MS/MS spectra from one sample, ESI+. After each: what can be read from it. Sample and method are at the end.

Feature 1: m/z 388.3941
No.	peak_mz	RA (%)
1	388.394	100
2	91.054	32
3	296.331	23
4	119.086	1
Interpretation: Tentatively N-Benzyldimethylstearyl ammonium, CCCCCCCCCCCCCCCCCC[N+](C)(C)Cc1ccccc1 or a related isomer (C27H50N, [M]+). Likely class: Benzene and substituted derivatives. Retention time: 8.4 min.
Possible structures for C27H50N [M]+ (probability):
N-Benzyldimethylstearyl ammonium, CCCCCCCCCCCCCCCCCC[N+](C)(C)Cc1ccccc1 0.66
none of these 0.34
Assigned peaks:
91.054 C7H7+
119.086 C9H11+
296.331 C20H42N+
388.394 C27H50N+ precursor

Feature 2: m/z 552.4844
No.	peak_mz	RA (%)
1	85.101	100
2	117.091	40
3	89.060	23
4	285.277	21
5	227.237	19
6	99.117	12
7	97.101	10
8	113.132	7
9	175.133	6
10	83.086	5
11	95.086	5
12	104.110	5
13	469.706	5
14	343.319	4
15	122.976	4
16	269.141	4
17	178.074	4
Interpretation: Ion C30H66NO7+, likely [M+NH4]+ of C30H62O7; structure open. Likely class: Organooxygen compounds. A better scan would help confirm this. Retention time: 8.4 min.
Possible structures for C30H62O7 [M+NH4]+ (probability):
CCCCCCCCCCCCOCC(C)OCC(C)OCC(C)OCC(C)OCC(C)OCC(C)O 0.30
none of these 0.70
Assigned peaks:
83.086 C6H11+
85.101 C6H13+
95.086 C7H11+
97.101 C7H13+
99.117 C7H15+
113.132 C8H17+
117.091 C6H13O2+
175.133 C9H19O3+
227.237 C15H31O+

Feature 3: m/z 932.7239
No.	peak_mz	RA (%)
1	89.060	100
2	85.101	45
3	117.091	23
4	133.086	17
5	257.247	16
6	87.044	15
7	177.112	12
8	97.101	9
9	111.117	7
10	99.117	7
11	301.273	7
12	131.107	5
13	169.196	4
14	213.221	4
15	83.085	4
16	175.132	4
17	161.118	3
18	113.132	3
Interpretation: Ion C48H102NO15+, likely [M+NH4]+ of C48H98O15; structure open. Retention time: 8.2 min.
Assigned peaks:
85.101 C6H13+
87.044 C4H7O2+
89.060 C4H9O2+
97.101 C7H13+
99.117 C7H15+
111.117 C8H15+
117.091 C6H13O2+
131.107 C7H15O2+
133.086 C6H13O3+
169.196 C12H25+
177.112 C8H17O4+
213.221 C14H29O+
257.247 C16H33O2+
301.273 C18H37O3+

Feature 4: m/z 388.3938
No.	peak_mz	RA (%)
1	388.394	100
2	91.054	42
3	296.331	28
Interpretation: Tentatively N-Benzyldimethylstearyl ammonium, CCCCCCCCCCCCCCCCCC[N+](C)(C)Cc1ccccc1 or a related isomer (C27H50N, [M]+). Likely class: Benzene and substituted derivatives. Retention time: 8.3 min.
Possible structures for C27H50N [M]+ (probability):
N-Benzyldimethylstearyl ammonium, CCCCCCCCCCCCCCCCCC[N+](C)(C)Cc1ccccc1 0.66
none of these 0.34
Assigned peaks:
91.054 C7H7+
296.331 C20H42N+
388.394 C27H50N+ precursor

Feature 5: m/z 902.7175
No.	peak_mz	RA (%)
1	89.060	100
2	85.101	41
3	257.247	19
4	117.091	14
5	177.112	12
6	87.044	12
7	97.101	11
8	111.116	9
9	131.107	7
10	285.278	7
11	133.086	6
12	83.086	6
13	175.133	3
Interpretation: By mass alone: 133.086 C6H13O3+, 131.107 C7H15O2+, 117.091 C6H13O2+, 111.116 C8H15+, 97.101 C7H13+, 89.060 C4H9O2+, 87.044 C4H7O2+, 85.101 C6H13+, 83.086 C6H11+. Retention time: 8.5 min.

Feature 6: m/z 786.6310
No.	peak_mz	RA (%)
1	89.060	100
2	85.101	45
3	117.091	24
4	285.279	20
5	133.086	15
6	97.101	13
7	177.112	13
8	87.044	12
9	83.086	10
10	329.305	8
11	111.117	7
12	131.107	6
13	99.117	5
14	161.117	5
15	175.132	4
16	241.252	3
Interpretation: Tentatively CCCCCCCCCCCCCCOCC(C)OCC(C)OCC(C)OCC(C)OCC(C)OCCOCCOCCOCCOCCOCCO or a related isomer (C41H84O12, [M+NH4]+). Likely class: Organooxygen compounds. Retention time: 8.2 min.
Possible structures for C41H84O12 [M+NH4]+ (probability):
CCCCCCCCCCCCCCOCC(C)OCC(C)OCC(C)OCC(C)OCC(C)OCCOCCOCCOCCOCCOCCO 0.12
none of these 0.88
Assigned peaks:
83.086 C6H11+
85.101 C6H13+
87.044 C4H7O2+
97.101 C7H13+
99.117 C7H15+
111.117 C8H15+
117.091 C6H13O2+
131.107 C7H15O2+
161.117 C8H17O3+
285.279 C18H37O2+
329.305 C20H41O3+

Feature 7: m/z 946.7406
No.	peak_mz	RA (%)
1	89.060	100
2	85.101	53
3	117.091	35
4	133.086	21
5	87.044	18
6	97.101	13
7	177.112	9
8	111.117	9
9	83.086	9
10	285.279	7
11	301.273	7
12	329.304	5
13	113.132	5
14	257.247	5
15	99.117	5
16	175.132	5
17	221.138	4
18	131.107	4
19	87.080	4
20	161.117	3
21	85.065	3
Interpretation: By mass alone: 133.086 C6H13O3+, 117.091 C6H13O2+, 113.132 C8H17+, 111.117 C8H15+, 97.101 C7H13+, 89.060 C4H9O2+, 87.044 C4H7O2+, 85.101 C6H13+, 83.086 C6H11+. Retention time: 8.4 min.

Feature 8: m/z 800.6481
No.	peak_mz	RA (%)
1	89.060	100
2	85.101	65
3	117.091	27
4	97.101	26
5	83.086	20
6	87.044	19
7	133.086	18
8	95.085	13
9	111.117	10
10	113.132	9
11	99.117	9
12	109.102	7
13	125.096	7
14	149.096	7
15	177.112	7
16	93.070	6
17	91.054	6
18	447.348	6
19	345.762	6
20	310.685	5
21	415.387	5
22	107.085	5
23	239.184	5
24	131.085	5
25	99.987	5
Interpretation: Ion C42H90NO12+, likely [M+NH4]+ of C42H86O12; structure open. Retention time: 8.5 min.
Possible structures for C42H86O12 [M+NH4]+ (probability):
CCCCCCCCCCCCCCOCC(C)OCC(C)OCC(C)OCC(C)OCC(C)OCC(C)OCCOCCOCCOCCOCCO 0.25
none of these 0.75
Assigned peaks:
83.086 C6H11+
85.101 C6H13+
87.044 C4H7O2+
91.054 C7H7+
93.070 C7H9+
95.085 C7H11+
97.101 C7H13+
99.117 C7H15+
107.085 C8H11+
109.102 C8H13+
111.117 C8H15+
113.132 C8H17+
117.091 C6H13O2+
125.096 C8H13O+
131.085 C10H11+
149.096 C10H13O+

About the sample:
Species named by the depositors: Homo sapiens
MS platform: Q Exactive
Preparation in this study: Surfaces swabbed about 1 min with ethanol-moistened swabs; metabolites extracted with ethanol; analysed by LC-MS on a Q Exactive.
Material: surface swab
Extract: ethanol
Setting: house
Study: Homechem LCMS data
